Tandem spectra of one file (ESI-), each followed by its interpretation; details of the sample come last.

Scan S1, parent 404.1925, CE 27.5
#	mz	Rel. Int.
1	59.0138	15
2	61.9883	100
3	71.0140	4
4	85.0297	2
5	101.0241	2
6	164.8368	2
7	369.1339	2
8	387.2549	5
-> Fragments with one fitting formula: 59.0138 C2H3O2-. Candidate ion formulas, none certain: C18H30NO9- (score 0.89, explains 78%).

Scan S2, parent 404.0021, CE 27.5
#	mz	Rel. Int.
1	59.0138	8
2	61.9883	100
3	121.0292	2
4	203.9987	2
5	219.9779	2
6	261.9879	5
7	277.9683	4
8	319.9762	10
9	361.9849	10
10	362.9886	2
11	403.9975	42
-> Fragments with one fitting formula: 59.0138 C2H3O2-.

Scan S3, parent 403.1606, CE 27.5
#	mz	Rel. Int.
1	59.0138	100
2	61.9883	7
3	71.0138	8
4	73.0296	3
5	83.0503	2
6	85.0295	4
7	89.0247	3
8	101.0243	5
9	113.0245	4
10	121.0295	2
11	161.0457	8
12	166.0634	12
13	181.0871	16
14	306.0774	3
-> Tentatively Dihydroconiferin, COc1cc(CCCO)ccc1OC1OC(CO)C(O)C(O)C1O or a related isomer (C16H24O8, [M+CH3COO]-).
Chance of each structure for C16H24O8 [M+CH3COO]-: Dihydroconiferin, COc1cc(CCCO)ccc1OC1OC(CO)C(O)C(O)C1O (0.36); COc1ccc(C(O)C(C)OC2OC(CO)C(O)C(O)C2O)cc1 (0.03); other (0.61)
Fragment ions: 59.0138 C2H3O2-; 71.0138 C3H3O2-; 101.0243 C4H5O3-; 161.0457 C6H9O5-; 166.0634 C9H10O3-•; 181.0871 C10H13O3-

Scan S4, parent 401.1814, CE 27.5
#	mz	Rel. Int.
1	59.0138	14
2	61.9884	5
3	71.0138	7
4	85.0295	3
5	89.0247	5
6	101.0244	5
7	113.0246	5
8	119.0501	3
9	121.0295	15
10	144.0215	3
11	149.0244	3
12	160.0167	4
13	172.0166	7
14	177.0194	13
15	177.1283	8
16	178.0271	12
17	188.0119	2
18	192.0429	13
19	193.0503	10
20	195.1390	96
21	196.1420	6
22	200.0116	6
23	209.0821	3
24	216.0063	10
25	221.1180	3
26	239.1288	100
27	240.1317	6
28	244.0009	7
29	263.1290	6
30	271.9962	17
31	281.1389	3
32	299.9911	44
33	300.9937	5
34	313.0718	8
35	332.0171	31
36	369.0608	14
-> Likely formula C19H30O9 ([M-H]-, ion C19H29O9-).
Fragment ions: 59.0138 C2H3O2-; 71.0138 C3H3O2-; 89.0247 C3H5O3-; 101.0244 C4H5O3-; 113.0246 C5H5O3-; 121.0295 C7H5O2-; 177.0194 C9H5O4-; 177.1283 C12H17O-; 178.0271 C9H6O4-•; 192.0429 C10H8O4-•; 193.0503 C10H9O4-; 195.1390 C12H19O2-; 239.1288 C13H19O4- (loss of C6H10O5); 263.1290 C15H19O4- (loss of C4H10O5)

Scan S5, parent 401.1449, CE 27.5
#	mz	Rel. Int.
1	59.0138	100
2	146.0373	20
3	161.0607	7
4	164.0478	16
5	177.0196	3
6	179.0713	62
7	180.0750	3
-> Tentatively coniferin, COc1cc(C=CCO)ccc1OC1OC(CO)C(O)C(O)C1O or a related isomer (C16H22O8, [M+CH3COO]-). Class: Organooxygen compounds.
Chance of each structure for C16H22O8 [M+CH3COO]-: coniferin, COc1cc(C=CCO)ccc1OC1OC(CO)C(O)C(O)C1O (0.65); COc1ccc(C=CCO)cc1OC1OC(CO)C(O)C(O)C1O (0.03); other (0.32)
Fragment ions: 59.0138 C2H3O2-; 146.0373 C9H6O2-•; 161.0607 C10H9O2-; 164.0478 C9H8O3-•; 179.0713 C10H11O3-

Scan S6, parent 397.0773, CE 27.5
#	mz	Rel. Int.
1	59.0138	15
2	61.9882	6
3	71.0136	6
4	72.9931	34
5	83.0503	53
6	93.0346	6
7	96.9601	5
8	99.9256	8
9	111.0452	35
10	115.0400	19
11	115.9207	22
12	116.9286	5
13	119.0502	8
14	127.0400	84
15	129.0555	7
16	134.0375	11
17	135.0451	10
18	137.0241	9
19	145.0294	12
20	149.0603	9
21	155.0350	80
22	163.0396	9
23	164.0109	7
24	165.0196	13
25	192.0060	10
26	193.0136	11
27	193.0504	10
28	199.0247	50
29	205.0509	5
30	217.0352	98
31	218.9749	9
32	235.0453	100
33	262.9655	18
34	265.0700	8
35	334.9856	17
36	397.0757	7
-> Likely formula C17H18O11 ([M-H]-, ion C17H17O11-).
Fragment ions: 59.0138 C2H3O2-; 71.0136 C3H3O2-; 72.9931 C2HO3-; 83.0503 C5H7O-; 93.0346 C6H5O-; 111.0452 C6H7O2-; 115.0400 C5H7O3-; 119.0502 C8H7O-; 127.0400 C6H7O3-; 129.0555 C6H9O3-; 134.0375 C8H6O2-•; 135.0451 C8H7O2-; 137.0241 C7H5O3-; 145.0294 C9H5O2-; 149.0603 C9H9O2-; 155.0350 C7H7O4-; 163.0396 C9H7O3-; 165.0196 C8H5O4-; 193.0136 C9H5O5-; 193.0504 C10H9O4-; 199.0247 C8H7O6- (loss of C9H10O5); 205.0509 C11H9O4- (loss of C6H8O7); 217.0352 C8H9O7- (loss of C9H8O4); 397.0757 C17H17O11- precursor

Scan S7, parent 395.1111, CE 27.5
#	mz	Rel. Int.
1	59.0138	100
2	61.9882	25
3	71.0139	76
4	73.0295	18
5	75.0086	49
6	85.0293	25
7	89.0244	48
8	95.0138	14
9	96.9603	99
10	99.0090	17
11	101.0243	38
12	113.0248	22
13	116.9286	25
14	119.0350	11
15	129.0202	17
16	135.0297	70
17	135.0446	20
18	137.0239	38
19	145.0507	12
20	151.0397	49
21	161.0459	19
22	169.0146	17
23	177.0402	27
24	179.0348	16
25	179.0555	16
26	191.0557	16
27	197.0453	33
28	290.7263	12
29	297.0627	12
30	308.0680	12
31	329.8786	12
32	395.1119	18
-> Fragments with one fitting formula: 161.0459 C6H9O5-, 113.0248 C5H5O3-, 101.0243 C4H5O3-, 99.0090 C4H3O3-, 95.0138 C5H3O2-, 89.0244 C3H5O3-, 85.0293 C4H5O2-, 75.0086 C2H3O3-, 73.0295 C3H5O2-, 71.0139 C3H3O2-, 59.0138 C2H3O2-. Commonly read as 161.0459 (hexose fragment), 113.0248 (hexuronic acid or hexose fragment), 89.0244 (lactate), though other structures fit.

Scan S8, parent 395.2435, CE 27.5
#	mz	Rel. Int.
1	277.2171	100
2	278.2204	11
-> Ion formula probably C22H35O6-.
Fragment ions: 277.2171 C18H29O2- (loss of C4H6O4)

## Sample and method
Source given for the study: Rosa multiflora
MS platform: Q Exactive
Data set: Reference metabolome of Rosa multiflora, several tissues, redundant spectra removed
